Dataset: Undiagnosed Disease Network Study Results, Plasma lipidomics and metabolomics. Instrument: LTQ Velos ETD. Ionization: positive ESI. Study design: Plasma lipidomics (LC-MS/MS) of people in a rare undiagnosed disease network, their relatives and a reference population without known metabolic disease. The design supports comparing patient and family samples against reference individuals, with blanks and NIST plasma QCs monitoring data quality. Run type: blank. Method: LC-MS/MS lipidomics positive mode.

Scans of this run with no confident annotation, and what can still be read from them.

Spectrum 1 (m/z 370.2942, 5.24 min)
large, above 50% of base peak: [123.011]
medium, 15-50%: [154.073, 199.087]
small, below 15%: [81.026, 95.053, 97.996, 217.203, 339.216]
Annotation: Ion formula C21H40NO4+; adduct and structure open. A better scan would help confirm this. Some main peaks are unassigned, so the spectrum may be mixed.

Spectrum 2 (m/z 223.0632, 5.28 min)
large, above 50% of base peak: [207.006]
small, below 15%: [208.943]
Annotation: Reads as siloxane background ion. A better scan would help confirm this. (p = 0.93)

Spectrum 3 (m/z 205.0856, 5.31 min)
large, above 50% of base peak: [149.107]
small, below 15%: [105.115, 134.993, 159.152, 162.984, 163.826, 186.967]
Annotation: Best ion formula, uncertain: C12H13O3+. A better scan would help confirm this. Some main peaks are unassigned, so the spectrum may be mixed.

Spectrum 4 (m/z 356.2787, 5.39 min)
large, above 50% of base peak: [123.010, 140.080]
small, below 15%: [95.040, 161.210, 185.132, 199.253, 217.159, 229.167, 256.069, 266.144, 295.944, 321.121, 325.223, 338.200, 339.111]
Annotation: Best ion formula, uncertain: C20H38NO4+. A better scan would help confirm this. Some main peaks are unassigned, so the spectrum may be mixed.

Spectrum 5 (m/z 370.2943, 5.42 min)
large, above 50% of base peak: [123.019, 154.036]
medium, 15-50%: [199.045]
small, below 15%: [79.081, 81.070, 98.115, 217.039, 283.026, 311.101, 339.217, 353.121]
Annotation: Best ion formula, uncertain: C21H40NO4+. A better scan would help confirm this. Some main peaks are unassigned, so the spectrum may be mixed.

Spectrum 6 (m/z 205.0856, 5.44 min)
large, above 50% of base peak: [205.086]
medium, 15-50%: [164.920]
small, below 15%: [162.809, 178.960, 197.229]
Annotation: Reads as inorganic or metal-containing ion. A better scan would help confirm this. (p = 0.78)

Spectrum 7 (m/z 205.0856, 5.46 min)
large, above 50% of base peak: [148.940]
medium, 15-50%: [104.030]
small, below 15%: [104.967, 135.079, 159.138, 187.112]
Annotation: Best ion formula, uncertain: C12H13O3+. A better scan would help confirm this. Some main peaks are unassigned, so the spectrum may be mixed.

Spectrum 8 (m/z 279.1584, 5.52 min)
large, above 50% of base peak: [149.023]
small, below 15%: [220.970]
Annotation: Likely formula C16H22O4 ([M+H]+, ion C16H23O4+). Class: Benzene and substituted derivatives. (p = 0.96).
Fragment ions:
- m/z 149.023 C8H5O3+
Chance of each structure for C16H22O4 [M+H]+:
- Dibutyl phthalate, CCCCOC(=O)c1ccccc1C(=O)OCCCC, p=0.30
- Diisobutyl phthalate, CC(C)COC(=O)c1ccccc1C(=O)OCC(C)C, p=0.11
- MEHP, CCCCC(CC)COC(=O)c1ccccc1C(=O)O, p=0.08
- Octyl hydrogen phthalate, CCCCCCCCOC(=O)c1ccccc1C(=O)O, p=0.05
- none of these, p=0.46
